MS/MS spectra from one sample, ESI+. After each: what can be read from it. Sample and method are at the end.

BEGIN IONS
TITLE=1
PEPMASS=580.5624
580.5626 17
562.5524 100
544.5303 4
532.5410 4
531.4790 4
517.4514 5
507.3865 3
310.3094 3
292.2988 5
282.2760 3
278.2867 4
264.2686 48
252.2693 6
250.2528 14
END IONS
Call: Mass differences fit H2O to 562.5524. Tentatively the lipid Cer 37:1;O2 (C37H73NO3, [M+H]+). Estimated probability 0.68. tR 7.8 min.

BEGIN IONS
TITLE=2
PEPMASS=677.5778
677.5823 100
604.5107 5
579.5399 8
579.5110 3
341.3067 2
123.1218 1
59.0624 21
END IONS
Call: Ion formula probably C41H77N2O5+. Another ion of the same compound would help confirm this. tR 7.9 min.

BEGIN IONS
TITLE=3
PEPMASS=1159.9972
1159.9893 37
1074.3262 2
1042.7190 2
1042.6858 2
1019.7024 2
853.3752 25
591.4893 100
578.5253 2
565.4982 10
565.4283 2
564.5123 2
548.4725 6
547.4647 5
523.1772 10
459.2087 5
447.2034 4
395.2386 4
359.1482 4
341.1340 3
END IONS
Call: Ion formula probably C70H136NaO10+. Another ion of the same compound would help confirm this. Some main peaks are unassigned, so the spectrum may be mixed. tR 8.0 min.

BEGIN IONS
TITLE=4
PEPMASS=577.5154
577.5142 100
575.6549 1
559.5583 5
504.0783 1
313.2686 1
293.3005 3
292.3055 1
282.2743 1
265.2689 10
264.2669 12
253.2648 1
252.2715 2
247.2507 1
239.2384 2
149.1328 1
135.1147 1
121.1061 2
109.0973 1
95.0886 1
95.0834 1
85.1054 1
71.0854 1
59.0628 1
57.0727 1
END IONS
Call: Ion formula probably C37H69O4+. Another ion of the same compound would help confirm this. tR 8.1 min.

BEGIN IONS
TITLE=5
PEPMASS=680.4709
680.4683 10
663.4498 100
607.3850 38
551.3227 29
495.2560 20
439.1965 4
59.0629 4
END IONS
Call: Mass differences fit NH3 to 663.4498. Tentative formulas, best first: C38H66NO9+, score 0.33. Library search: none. tR 8.2 min.

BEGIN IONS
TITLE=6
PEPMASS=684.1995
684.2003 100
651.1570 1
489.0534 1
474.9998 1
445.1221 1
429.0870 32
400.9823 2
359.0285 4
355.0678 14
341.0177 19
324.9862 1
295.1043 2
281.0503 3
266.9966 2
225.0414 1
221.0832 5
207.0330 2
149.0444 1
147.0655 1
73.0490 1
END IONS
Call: Reads as siloxane background ion. Estimated probability 0.95. tR 8.2 min.

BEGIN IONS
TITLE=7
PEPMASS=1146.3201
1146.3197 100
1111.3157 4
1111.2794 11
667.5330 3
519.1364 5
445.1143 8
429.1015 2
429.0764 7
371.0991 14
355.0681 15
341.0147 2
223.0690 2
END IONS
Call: Reads as siloxane background ion. A better scan would help confirm this. Estimated probability 0.93. tR 8.2 min.

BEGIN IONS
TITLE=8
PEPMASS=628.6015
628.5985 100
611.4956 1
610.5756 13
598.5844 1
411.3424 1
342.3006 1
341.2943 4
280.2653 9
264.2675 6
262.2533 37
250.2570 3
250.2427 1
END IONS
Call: Tentatively the lipid Cer 42:3;O2 (C42H79NO3, [M+H-H2O]+). Another ion of the same compound would help confirm this. Estimated probability 0.58. tR 8.2 min.

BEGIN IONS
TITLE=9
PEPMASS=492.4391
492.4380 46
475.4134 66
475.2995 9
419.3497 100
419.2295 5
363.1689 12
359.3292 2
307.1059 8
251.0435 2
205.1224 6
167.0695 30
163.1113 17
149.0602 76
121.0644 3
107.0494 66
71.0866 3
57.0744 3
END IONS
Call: Mass differences fit NH3 to 475.4134. Tentatively octadecyl 3-(3-tert-butyl-4-hydroxyphenyl)propanoate, CCCCCCCCCCCCCCCCCCOC(=O)CCc1ccc(O)c(C(C)(C)C)c1 or a related isomer (C31H54O3, [M+NH4]+). Estimated probability 0.52. tR 8.2 min.
Candidates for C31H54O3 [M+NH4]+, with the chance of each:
  48% octadecyl 3-(3-tert-butyl-4-hydroxyphenyl)propanoate, CCCCCCCCCCCCCCCCCCOC(=O)CCc1ccc(O)c(C(C)(C)C)c1
  10% tetradecyl 3-(3,5-ditert-butyl-4-hydroxyphenyl)propanoate, CCCCCCCCCCCCCCOC(=O)CCc1cc(C(C)(C)C)c(O)c(C(C)(C)C)c1
  7% octadecan-2-yl 3-(3-tert-butyl-4-hydroxyphenyl)propanoate, CCCCCCCCCCCCCCCCC(C)OC(=O)CCc1ccc(O)c(C(C)(C)C)c1
  5% octadecyl 3-(2-tert-butyl-4-hydroxyphenyl)propanoate, CCCCCCCCCCCCCCCCCCOC(=O)CCc1ccc(O)cc1C(C)(C)C
  30% not listed

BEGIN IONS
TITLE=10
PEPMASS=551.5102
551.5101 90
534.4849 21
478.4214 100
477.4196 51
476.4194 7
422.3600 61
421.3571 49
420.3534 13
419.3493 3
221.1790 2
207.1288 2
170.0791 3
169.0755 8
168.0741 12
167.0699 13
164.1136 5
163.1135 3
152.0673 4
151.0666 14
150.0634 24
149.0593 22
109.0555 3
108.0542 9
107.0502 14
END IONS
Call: Mass differences fit NH3 to 534.4849. Fragments with one fitting formula: 107.0502 C7H7O+. Formula: undetermined. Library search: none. tR 8.3 min.

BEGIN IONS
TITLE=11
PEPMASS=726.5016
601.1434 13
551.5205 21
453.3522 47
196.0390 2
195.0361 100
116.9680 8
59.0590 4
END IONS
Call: Tentative formulas, best first: C40H73NO8P+, score 0.23. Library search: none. tR 8.3 min.

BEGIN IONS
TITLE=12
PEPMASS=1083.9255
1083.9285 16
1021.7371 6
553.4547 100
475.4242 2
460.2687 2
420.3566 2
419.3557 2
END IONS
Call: Ion formula probably C70H124NaO6+. Another ion of the same compound would help confirm this. Some main peaks are unassigned, so the spectrum may be mixed. tR 8.3 min.

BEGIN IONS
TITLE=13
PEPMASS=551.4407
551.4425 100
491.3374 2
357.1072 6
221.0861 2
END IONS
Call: Composition C35H60NaO3+; not identified further. Another ion of the same compound would help confirm this. tR 8.5 min.

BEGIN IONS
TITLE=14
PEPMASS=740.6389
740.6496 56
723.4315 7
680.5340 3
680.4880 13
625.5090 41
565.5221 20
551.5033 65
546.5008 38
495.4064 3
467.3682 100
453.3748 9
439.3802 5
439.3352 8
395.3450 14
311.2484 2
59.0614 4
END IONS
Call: Ion formula probably C44H86NO7+. A better scan would help confirm this. tR 8.5 min.

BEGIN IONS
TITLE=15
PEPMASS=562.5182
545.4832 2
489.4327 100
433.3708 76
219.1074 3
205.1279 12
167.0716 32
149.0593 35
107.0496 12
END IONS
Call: C36H68NO3+; most likely C36H64O3 as [M+NH4]+. No structure assigned. Likely class: Fatty Acyls. Estimated probability 0.77. tR 8.5 min.
Candidates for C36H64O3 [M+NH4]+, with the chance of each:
  15% nonadecyl 3-(3,5-ditert-butyl-4-hydroxyphenyl)propanoate, CCCCCCCCCCCCCCCCCCCOC(=O)CCc1cc(C(C)(C)C)c(O)c(C(C)(C)C)c1 (in silico)
  85% not listed

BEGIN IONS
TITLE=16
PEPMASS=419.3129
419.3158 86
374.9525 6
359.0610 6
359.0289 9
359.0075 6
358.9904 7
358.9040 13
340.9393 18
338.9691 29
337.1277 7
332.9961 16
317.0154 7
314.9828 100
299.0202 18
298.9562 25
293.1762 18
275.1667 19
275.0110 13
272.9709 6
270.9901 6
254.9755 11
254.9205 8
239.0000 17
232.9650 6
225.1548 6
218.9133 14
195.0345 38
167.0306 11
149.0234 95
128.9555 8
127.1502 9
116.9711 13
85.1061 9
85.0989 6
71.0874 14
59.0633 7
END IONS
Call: Ion formula probably C26H43O4+. Some main peaks are unassigned, so the spectrum may be mixed. tR 8.9 min.

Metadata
Sample origin: Mus musculus
Sample: genotype: db/m control; material: Retina; health: control; method: positive ion mode
Dataset: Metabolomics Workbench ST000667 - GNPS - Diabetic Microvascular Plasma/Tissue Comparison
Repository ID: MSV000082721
